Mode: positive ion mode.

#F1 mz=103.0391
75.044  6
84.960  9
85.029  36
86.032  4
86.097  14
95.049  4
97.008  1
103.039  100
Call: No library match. No formula scored well. Precursor loses H2O to 85.029, CO to 75.044. Small ions: 85.029 C4H5O2+, 75.044 C3H7O2+. Observed at 7.3 min.

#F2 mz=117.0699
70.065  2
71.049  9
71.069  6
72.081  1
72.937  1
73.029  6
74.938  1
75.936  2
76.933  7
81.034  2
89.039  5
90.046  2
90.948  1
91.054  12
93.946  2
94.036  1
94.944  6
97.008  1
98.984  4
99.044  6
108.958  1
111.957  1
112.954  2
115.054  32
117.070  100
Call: Composition C9H9+; not identified further. Observed at 7.3 min.

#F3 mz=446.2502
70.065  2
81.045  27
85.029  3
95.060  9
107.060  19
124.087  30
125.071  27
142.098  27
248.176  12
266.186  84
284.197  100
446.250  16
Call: Likely formula C20H35N3O8 ([M+H]+, ion C20H36N3O8+). Observed at 7.3 min.
Annotated peaks: 81.045 = C4H5N2+; 95.060 = C5H7N2+; 107.060 = C6H7N2+; 124.087 = C6H10N3+; 125.071 = C6H9N2O+; 142.098 = C6H12N3O+; 248.176 = C14H22N3O+; 266.186 = C14H24N3O2+; 284.197 = C14H26N3O3+; 446.250 = precursor

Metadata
Sample origin: Solanum lycopersicum
MS platform: Q Exactive
Study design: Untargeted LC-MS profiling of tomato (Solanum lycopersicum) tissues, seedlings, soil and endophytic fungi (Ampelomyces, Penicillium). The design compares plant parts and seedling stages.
Method: Scherzo column, positive ESI, Q Exactive
Material: Seed
Extract: methanol-water (1:1)
Project: Tomato Endophyte Positive Mode
